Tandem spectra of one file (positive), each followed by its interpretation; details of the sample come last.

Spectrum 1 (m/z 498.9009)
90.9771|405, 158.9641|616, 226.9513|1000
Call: Reads as salt cluster ion (C7H3O10F6Na6+). Estimated probability 0.96. Elutes at 106 s.

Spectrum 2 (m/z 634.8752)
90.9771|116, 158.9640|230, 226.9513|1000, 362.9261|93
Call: Likely inorganic or metal-containing ion. Estimated probability 0.80. Elutes at 106 s.

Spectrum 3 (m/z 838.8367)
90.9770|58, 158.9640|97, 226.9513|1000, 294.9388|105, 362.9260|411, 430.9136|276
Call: Reads as salt cluster ion (C12H8O20F6Na11+). Estimated probability 0.89. Elutes at 107 s.

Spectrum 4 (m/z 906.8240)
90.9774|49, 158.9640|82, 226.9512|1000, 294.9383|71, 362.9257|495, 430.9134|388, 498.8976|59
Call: Reads as salt cluster ion (C13H13O26Na14+). Estimated probability 0.90. Elutes at 107 s.

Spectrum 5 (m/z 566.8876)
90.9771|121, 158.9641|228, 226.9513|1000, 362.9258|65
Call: Likely inorganic or metal-containing ion. Estimated probability 0.80. Elutes at 107 s.

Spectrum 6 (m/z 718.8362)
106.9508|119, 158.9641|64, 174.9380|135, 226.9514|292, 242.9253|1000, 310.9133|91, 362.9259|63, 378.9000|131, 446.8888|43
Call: Reads as salt cluster ion (C10H10O20Na10K+). Estimated probability 0.83. Elutes at 107 s.

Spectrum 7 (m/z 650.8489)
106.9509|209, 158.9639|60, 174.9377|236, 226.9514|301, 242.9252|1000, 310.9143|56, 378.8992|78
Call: Likely inorganic or metal-containing ion. Estimated probability 0.80. Elutes at 107 s.

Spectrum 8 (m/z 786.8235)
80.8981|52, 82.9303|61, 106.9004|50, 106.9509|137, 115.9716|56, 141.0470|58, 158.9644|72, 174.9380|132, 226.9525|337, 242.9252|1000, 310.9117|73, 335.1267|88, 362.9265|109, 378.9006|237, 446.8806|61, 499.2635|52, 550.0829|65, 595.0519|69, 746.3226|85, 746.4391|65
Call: Reads as salt cluster ion (C11H7O18F6Na9K+). Estimated probability 0.91. Elutes at 107 s.

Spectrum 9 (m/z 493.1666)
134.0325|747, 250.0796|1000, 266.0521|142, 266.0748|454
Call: Candidate ion formulas, none certain: C19H29N2O13+ (79% of fragment height). Elutes at 110 s.

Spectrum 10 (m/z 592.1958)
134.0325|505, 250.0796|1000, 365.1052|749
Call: Candidate ion formulas, none certain: C27H34N3O10S+ (100% of fragment height). Elutes at 111 s.

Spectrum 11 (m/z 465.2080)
98.0604|146 <C5H8NO+>, 116.0708|59 <C5H10NO2+>, 235.1077|192 <C12H15N2O3+>, 250.1080|46 <C13H16NO4+>, 303.1550|1000 <C13H23N2O6+>, 335.1169|41, 465.2082|643 <precursor>
Call: Tentatively COC1=C(NC(CCC(N)=O)COC2OC(CO)C(O)C(O)C2O)CC(O)(CO)CC1=O or a related isomer (C19H32N2O11, [M+H]+). Estimated probability 0.51. Elutes at 112 s.
Ranked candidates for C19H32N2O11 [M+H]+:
COC1=C(NC(CCC(N)=O)COC2OC(CO)C(O)C(O)C2O)CC(O)(CO)CC1=O, p=38%
COC1=C(NC(CCC(N)=O)COC2C(CO)OC(O)C(O)C2O)CC(O)(CO)CC1=O, p=18%
COC1=C(NC(CO)CCC(N)=O)CC(CO)(OC2C(CO)OC(O)C(O)C2O)CC1=O, p=3%
something else, p=41%

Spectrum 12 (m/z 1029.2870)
85.0288|168 <C4H5O2+>, 247.0603|1000 <C13H11O5+>, 273.0749|296 <C15H13O5+>, 285.0754|405 <C16H13O5+>, 311.0554|152 <C17H11O6+>, 355.0810|139 <C19H15O7+>, 413.0882|131 <C21H17O9+>, 419.0754|252 <C23H15O8+>, 431.0956|193 <C21H19O10+>, 445.0933|276 <C25H17O8+>, 449.0858|787 <C24H17O9+>, 465.0812|677 <C24H17O10+>, 473.0862|606 <C26H17O9+>, 475.1020|253 <C26H19O9+>, 489.0817|315 <C26H17O10+>, 499.1042|156 <C28H19O9+>, 515.0938|363, 531.0926|255, 533.1059|295, 549.1001|387, 551.1185|433, 559.1185|164, 567.1111|314 <C28H23O13+>, 571.1205|140, 601.1333|579 <C32H25O12+>, 625.1340|149, 655.1448|196 <C35H27O13+>, 685.1530|182 <C36H29O14+>, 703.1608|303, 733.1703|159 <C26H37O24+>, 763.1806|294 <C27H39O25+>, 787.1824|277 <C29H39O25+>, 817.1951|172 <C41H37O18+>, 829.1918|201, 847.2050|343 <C42H39O19+>, 865.2160|445 <C42H41O20+>
Call: C48H53O25+; most likely C48H52O25 as [M+H]+. No structure assigned. Estimated probability 0.77. Elutes at 115 s.

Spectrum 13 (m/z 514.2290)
121.0649|1000 <C8H9O+>, 123.0440|56 <C7H7O2+>, 138.0913|834, 162.0546|121 <C9H8NO2+>, 190.0495|117 <C10H8NO3+>, 208.0600|115 <C10H10NO4+>, 382.1714|41 <C15H28NO10+>
Call: Ion formula C24H36NO11+; adduct and structure open. A better scan would help confirm this. Estimated probability 0.92. Elutes at 116 s.

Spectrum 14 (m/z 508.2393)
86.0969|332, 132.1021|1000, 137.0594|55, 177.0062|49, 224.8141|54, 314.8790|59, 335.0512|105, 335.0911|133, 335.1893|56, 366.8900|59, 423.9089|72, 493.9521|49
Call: Fragments with one fitting formula: 132.1021 C6H14NO2+, 86.0969 C5H12N+. Elutes at 138 s.

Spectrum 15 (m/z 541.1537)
186.8076|34, 203.0532|40 <C6H12NaO6+>, 258.2738|34, 361.0899|203 <C16H18NaO8+>, 379.0996|646 <C16H20NaO9+>, 541.1529|1000 <precursor>
Call: [M+Na]+ of C22H30O14; probably Sibiricose A5, COc1cc(C=CC(=O)OC2C(O)C(CO)OC2(CO)OC2OC(CO)C(O)C(O)C2O)ccc1O or a near isomer. Class: Cinnamic acids and derivatives. Estimated probability 0.88. Elutes at 218 s.
Ranked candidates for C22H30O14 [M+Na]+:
Sibiricose A5, COc1cc(C=CC(=O)OC2C(O)C(CO)OC2(CO)OC2OC(CO)C(O)C(O)C2O)ccc1O, p=8%
COc1cc(C=CC(=O)OCC2OC(CO)(OC3OC(CO)C(O)C(O)C3O)C(O)C2O)ccc1O, p=4%
something else, p=88%

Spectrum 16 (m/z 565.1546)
295.0599|171 <C17H11O5+>, 307.0600|211 <C18H11O5+>, 325.0704|458 <C18H13O6+>, 337.0707|316 <C19H13O6+>, 349.0703|297, 355.0801|165 <C19H15O7+>, 361.0689|107, 363.0876|52, 367.0828|42 <C20H15O7+>, 375.0872|41, 379.0809|1000, 391.0809|511, 397.0915|762 <C21H17O8+>, 403.0806|196 <C23H15O7+>, 409.0916|920, 415.1027|197 <C21H19O9+>, 421.0913|232 <C23H17O8+>, 427.1024|789 <C22H19O9+>, 433.0915|341 <C24H17O8+>, 439.1017|225 <C23H19O9+>, 445.1112|299 <C22H21O10+>, 451.1021|414 <C24H19O9+>, 457.1122|327 <C23H21O10+>, 463.1016|138 <C25H19O9+>, 469.1139|446 <C24H21O10+ (loss of C2H8O4)>, 475.1023|218 <C26H19O9+ (loss of H10O5)>, 481.1126|457 <C25H21O10+ (loss of CH8O4)>, 493.1129|372 <C26H21O10+ (loss of H8O4)>, 499.1231|263 <C25H23O11+ (loss of CH6O3)>, 511.1234|649 <C26H23O11+ (loss of 3 H2O)>, 529.1340|506 <C26H25O12+ (loss of 2 H2O)>, 547.1448|249 <C26H27O13+ (loss of H2O)>, 565.1502|44 <precursor>
Call: Ion formula C26H29O14+; adduct and structure open. Class: Flavonoids. Estimated probability 1.00. Elutes at 229 s.

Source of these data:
Sample origin: Schizachyrium scoparium
Mass spectrometer: Orbitrap Fusion
Study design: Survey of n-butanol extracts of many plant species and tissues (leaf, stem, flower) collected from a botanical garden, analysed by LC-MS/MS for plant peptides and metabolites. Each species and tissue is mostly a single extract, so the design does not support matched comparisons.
Material: flower
Setting: botanical garden, adult live plants
Title: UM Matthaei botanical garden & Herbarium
